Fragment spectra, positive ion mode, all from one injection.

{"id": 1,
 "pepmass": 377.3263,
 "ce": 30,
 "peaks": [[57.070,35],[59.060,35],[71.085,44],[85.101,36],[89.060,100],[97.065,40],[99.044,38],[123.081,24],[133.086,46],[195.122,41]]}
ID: [M+H]+ of C21H44O5; a weak lead is 2-[2-[2-(2-tridecoxyethoxy)ethoxy]ethoxy]ethanol, CCCCCCCCCCCCCOCCOCCOCCOCCO or something close to it. Confidence 0.55. tR 3.4 min.
Possible structures for C21H44O5 [M+H]+ (probability): 2-[2-[2-(2-tridecoxyethoxy)ethoxy]ethoxy]ethanol, CCCCCCCCCCCCCOCCOCCOCCOCCO: 55% | none of these: 45%
Peak assignments: 195.122 = C8H19O5+ | 123.081 = C8H11O+ | 99.044 = C5H7O2+ | 97.065 = C6H9O+ | 85.101 = C6H13+ | 71.085 = C5H11+ | 57.070 = C4H9+

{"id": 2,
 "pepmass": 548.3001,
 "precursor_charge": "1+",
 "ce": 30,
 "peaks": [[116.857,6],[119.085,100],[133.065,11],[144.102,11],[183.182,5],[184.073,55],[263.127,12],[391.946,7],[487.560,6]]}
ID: Candidate ion formulas, none certain: C33H42NO6+ (74% of fragment height). Assuming C33H42NO6+: fragment formulas: 263.127 C15H19O4+, 144.102 C7H14NO2+, 133.065 C9H9O+, 119.085 C9H11+. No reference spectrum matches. tR 3.4 min.

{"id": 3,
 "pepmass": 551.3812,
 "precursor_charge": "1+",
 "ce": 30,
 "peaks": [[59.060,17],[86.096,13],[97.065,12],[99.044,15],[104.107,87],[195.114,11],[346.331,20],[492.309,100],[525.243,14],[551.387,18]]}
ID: By mass alone: 104.107 C5H14NO+, 99.044 C5H7O2+, 97.065 C6H9O+, 86.096 C5H12N+, 59.060 C2H7N2+. No confident formula. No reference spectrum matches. tR 3.4 min.

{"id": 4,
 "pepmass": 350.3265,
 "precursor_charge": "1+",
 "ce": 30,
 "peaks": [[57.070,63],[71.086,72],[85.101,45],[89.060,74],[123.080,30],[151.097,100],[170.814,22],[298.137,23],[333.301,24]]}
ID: [M+NH4]+ of C19H40O4; a weak lead is 2-[2-(2-tridecoxyethoxy)ethoxy]ethanol, CCCCCCCCCCCCCOCCOCCOCCO or something close to it. Confidence 0.56. The spectrum may be mixed. tR 3.4 min.
Possible structures for C19H40O4 [M+NH4]+ (probability): 2-[2-(2-tridecoxyethoxy)ethoxy]ethanol, CCCCCCCCCCCCCOCCOCCOCCO: 56% | 2-[2-[2-(11-methyldodecoxy)ethoxy]ethoxy]ethanol, CC(C)CCCCCCCCCCOCCOCCOCCO: 7% | none of these: 37%
Peak assignments: 151.097 = C6H15O4+ | 123.080 = C8H11O+ | 85.101 = C6H13+ | 71.086 = C5H11+ | 57.070 = C4H9+

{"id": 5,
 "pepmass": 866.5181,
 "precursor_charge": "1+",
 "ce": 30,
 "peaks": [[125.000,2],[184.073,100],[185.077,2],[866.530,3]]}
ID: Tentative composition C46H77NO12P+. Confidence 0.62. tR 3.4 min.
Possible structures for C46H76NO12P [M+H]+ (probability): CCC=CCC(O)C=CC=CC=CC=CC(O)C(O)CCCC(=O)OCC(COP(=O)([O-])OCC[N+](C)(C)C)OC(=O)CCCCCCCCc1oc(CCC)c(C)c1C: 22% | CCC=CCC(O)C=CC=CC=CC=CC(O)C(O)CCCC(=O)OC(COC(=O)CCCCCCCCc1oc(CCC)c(C)c1C)COP(=O)([O-])OCC[N+](C)(C)C: 20% | none of these: 58%
Peak assignments: 184.073 = C5H15NO4P+

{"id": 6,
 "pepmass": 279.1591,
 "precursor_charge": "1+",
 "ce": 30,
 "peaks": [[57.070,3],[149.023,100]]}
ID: Composition C16H23O4+; not identified further. This scan alone may not settle the call. Confidence 0.98. tR 3.4 min.
Possible structures for C16H22O4 [M+H]+ (probability): Dibutyl phthalate, CCCCOC(=O)c1ccccc1C(=O)OCCCC: 29% | Diisobutyl phthalate, CC(C)COC(=O)c1ccccc1C(=O)OCC(C)C: 5% | none of these: 66%
Peak assignments: 149.023 = C8H5O3+

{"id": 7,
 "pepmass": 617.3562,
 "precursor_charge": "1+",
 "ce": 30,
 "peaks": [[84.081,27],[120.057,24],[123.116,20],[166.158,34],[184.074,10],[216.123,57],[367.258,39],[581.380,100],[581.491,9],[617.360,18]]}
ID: Precursor loses HCl to 581.380. By mass alone: 166.158 C11H20N+, 123.116 C9H15+, 84.081 C5H10N+. No confident formula. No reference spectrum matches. tR 3.4 min.

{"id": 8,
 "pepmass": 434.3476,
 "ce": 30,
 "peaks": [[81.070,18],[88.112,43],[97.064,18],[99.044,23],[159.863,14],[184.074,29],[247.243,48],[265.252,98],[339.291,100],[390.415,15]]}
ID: Tentative composition C23H48NO6+. This scan alone may not settle the call. The spectrum may be mixed. tR 3.4 min.

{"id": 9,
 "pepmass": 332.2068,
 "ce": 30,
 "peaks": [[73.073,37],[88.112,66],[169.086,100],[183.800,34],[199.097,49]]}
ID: Tentative composition C16H30NO6+. Confidence 0.89. tR 3.4 min.
Peak assignments: 169.086 = C9H13O3+ | 88.112 = C5H14N+

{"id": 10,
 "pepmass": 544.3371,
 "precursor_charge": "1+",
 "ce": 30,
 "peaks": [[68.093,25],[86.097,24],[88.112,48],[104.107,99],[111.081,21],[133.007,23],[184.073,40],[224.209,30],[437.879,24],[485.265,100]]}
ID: By mass alone: 104.107 C5H14NO+, 88.112 C5H14N+, 86.097 C5H12N+. No confident formula. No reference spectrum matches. The spectrum may be mixed. tR 3.4 min.

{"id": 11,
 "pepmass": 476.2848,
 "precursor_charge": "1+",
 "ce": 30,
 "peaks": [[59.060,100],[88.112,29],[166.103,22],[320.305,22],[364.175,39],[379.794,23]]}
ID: By mass alone: 88.112 C5H14N+, 59.060 C2H7N2+. No confident formula. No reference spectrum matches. The spectrum may be mixed. tR 3.4 min.

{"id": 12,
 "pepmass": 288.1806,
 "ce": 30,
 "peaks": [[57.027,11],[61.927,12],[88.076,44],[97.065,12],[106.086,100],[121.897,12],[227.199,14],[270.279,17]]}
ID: Composition C14H26NO5+; not identified further. This scan alone may not settle the call. Confidence 0.96. The spectrum may be mixed. tR 3.4 min.
Peak assignments: 106.086 = C4H12NO2+ | 97.065 = C6H9O+ | 88.076 = C4H10NO+

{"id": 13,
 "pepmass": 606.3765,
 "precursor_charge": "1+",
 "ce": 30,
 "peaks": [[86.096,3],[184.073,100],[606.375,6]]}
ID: Tentatively the lipid PC 22:2;O (C30H56NO9P, [M+H]+). Confidence 0.56. tR 3.4 min.
Peak assignments: 606.375 = C30H57NO9P+ precursor | 184.073 = C5H15NO4P+

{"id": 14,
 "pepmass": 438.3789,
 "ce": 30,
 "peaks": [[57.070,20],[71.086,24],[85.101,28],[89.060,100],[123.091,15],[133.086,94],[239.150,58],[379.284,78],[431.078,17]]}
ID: [M+NH4]+ of C23H48O6; a weak lead is 2-[2-[2-[2-(2-tridecoxyethoxy)ethoxy]ethoxy]ethoxy]ethanol, CCCCCCCCCCCCCOCCOCCOCCOCCOCCO or something close to it. Confidence 0.52. The spectrum may be mixed. tR 3.4 min.
Possible structures for C23H48O6 [M+NH4]+ (probability): 2-[2-[2-[2-(2-tridecoxyethoxy)ethoxy]ethoxy]ethoxy]ethanol, CCCCCCCCCCCCCOCCOCCOCCOCCOCCO: 44% | none of these: 56%
Peak assignments: 85.101 = C6H13+ | 71.086 = C5H11+ | 57.070 = C4H9+

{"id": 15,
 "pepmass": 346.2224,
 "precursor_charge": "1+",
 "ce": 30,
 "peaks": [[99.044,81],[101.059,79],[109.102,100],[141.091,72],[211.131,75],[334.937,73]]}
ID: Tentative composition C17H32NO6+. This scan alone may not settle the call. Confidence 0.86. tR 3.4 min.
Peak assignments: 141.091 = C8H13O2+ | 109.102 = C8H13+ | 101.059 = C5H9O2+ | 99.044 = C5H7O2+

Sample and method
Acquired on: Thermo Orbitrap ID-X Tribrid
Study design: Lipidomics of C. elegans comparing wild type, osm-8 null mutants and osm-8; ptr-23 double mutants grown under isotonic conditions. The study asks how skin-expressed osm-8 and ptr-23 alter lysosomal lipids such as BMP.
Sample metadata: method: positive mode lipidomics, C18; run type: pooled QC; chromatography: Reversed phase; Thermo Accucore Vanquish C18+ UHPLC (100 x 2.1mm, 1.5um); material: Worms
Title: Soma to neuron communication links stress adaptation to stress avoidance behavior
